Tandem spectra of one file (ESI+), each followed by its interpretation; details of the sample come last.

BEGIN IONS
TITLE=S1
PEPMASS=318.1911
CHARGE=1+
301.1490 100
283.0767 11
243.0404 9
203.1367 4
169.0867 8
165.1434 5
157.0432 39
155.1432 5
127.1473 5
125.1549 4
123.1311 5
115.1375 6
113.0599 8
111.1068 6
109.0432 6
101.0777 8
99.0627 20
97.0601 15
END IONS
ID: Composition C15H28NO6+; not identified further. A better scan would help confirm this. tR 753 s.

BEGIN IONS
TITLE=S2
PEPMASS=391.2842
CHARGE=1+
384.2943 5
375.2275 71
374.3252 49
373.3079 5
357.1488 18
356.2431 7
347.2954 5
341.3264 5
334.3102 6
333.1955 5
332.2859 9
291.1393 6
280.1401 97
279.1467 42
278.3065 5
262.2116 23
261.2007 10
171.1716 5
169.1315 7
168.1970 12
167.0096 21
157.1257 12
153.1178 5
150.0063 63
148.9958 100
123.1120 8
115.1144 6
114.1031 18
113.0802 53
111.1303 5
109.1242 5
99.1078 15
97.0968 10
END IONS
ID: Tentative composition C24H39O4+. Much of the strong signal is not assigned to this ion. tR 753 s.

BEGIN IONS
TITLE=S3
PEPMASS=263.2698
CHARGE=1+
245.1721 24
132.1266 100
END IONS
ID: Tentative composition C14H35N2O2+. A better scan would help confirm this. (p = 0.73). tR 757 s.

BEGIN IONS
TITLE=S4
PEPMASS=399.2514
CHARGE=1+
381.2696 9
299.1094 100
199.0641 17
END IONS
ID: Composition C18H40O7P+; not identified further. A better scan would help confirm this. Much of the strong signal is not assigned to this ion. tR 768 s.

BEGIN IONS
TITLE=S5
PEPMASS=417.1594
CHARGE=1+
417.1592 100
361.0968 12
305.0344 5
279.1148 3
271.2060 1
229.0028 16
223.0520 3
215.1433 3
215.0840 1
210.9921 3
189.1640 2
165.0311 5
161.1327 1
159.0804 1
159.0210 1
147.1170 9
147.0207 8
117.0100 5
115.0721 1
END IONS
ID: C19H31O6P2+; most likely C19H30O6P2 as [M+H]+. No structure assigned. (p = 0.81). tR 769 s.
Chance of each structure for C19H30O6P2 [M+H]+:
- CC(C)(C)c1ccc(OP2OCC3(COP(O)OC3)CO2)c(C(C)(C)C)c1 0.51
- not listed 0.49
Peaks:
- 147.0207 C5H8O3P+
- 147.1170 C11H15+
- 159.0210 C6H8O3P+
- 159.0804 C11H11O+
- 161.1327 C12H17+
- 189.1640 C14H21+
- 210.9921 C5H9O5P2+
- 215.0840 C10H16O3P+
- 215.1433 C15H19O+
- 223.0520 C11H12O3P+
- 229.0028 C5H11O6P2+
- 279.1148 C15H20O3P+
- 305.0344 C11H15O6P2+
- 361.0968 C15H23O6P2+ (C4H8 lost)
- 417.1592 precursor

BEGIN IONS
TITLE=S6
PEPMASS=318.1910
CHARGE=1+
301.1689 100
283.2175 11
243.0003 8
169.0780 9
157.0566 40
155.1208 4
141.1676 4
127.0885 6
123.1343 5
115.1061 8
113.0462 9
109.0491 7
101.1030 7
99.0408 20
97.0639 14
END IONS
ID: Composition C15H28NO6+; not identified further. A better scan would help confirm this. tR 777 s.

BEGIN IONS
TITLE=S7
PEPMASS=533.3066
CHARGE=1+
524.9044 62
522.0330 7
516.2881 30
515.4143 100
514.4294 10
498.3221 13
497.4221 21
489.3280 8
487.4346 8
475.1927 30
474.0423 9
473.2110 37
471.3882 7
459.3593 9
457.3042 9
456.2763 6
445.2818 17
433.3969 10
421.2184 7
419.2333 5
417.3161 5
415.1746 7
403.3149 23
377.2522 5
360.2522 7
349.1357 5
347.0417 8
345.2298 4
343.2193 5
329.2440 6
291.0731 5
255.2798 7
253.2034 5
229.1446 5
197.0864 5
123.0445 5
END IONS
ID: Tentative composition C28H46NaO8+. A better scan would help confirm this. tR 779 s.

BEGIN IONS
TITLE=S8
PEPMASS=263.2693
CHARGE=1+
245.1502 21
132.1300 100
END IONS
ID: Tentative composition C14H35N2O2+. A better scan would help confirm this. Much of the strong signal is not assigned to this ion. tR 784 s.

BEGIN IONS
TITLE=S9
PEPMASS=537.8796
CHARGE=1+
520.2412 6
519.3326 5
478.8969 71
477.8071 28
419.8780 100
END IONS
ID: Reads as inorganic or metal-containing ion. (p = 0.80). tR 785 s.

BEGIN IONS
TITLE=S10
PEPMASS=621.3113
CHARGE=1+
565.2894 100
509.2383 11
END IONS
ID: Composition C33H51O7P2+; not identified further. A better scan would help confirm this. tR 786 s.

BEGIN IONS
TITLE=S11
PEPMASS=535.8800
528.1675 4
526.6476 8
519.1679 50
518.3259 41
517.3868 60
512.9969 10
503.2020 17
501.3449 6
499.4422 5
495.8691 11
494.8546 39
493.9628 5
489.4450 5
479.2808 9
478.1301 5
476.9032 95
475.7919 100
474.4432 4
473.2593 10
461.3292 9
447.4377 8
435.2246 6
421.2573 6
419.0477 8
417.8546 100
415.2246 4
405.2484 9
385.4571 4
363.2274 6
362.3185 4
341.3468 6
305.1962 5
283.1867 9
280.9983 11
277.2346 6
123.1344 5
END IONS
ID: Reads as inorganic or metal-containing ion. A better scan would help confirm this. (p = 0.78). tR 787 s.

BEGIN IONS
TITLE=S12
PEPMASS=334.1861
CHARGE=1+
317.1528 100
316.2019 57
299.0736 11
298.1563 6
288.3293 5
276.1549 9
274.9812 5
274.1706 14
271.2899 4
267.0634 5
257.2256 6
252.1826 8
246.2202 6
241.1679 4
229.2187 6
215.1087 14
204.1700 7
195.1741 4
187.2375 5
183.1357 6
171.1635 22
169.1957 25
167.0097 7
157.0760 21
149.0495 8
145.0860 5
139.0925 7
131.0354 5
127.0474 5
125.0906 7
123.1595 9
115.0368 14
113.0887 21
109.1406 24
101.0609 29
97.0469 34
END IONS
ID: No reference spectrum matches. Formula: undetermined. Low-mass fragments fit 169.1957 C12H25+, 157.0760 C10H9N2+, 145.0860 C7H13O3+. tR 794 s.

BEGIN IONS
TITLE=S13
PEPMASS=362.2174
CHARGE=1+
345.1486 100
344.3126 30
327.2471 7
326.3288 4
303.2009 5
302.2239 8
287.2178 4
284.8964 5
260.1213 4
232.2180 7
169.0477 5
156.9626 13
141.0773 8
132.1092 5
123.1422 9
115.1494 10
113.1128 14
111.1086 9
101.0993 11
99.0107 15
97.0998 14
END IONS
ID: Composition C17H32NO7+; not identified further. A better scan would help confirm this. tR 794 s.

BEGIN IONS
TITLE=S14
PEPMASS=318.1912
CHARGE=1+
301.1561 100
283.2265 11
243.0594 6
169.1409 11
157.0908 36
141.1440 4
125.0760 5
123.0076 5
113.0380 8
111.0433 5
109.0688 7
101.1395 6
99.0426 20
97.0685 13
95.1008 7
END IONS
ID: Composition C15H28NO6+; not identified further. A better scan would help confirm this. Much of the strong signal is not assigned to this ion. tR 798 s.

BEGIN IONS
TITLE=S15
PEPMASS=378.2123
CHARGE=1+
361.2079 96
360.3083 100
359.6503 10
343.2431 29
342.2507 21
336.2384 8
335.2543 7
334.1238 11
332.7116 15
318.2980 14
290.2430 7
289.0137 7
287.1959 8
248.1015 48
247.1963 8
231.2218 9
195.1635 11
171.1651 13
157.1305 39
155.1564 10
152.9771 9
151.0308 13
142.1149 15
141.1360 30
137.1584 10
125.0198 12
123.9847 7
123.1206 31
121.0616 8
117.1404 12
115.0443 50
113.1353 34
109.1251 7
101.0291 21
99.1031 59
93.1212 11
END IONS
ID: Tentative composition C17H32NO8+. A better scan would help confirm this. tR 819 s.

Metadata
Organism or sample type: Homo sapiens
Mass spectrometer: LTQ Velos ETD
Study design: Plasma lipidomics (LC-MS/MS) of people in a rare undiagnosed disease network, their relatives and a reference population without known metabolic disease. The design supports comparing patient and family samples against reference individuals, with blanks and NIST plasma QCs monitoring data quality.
Method: LC-MS/MS lipidomics positive mode
Clinical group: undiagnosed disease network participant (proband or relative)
Material: blood plasma
Data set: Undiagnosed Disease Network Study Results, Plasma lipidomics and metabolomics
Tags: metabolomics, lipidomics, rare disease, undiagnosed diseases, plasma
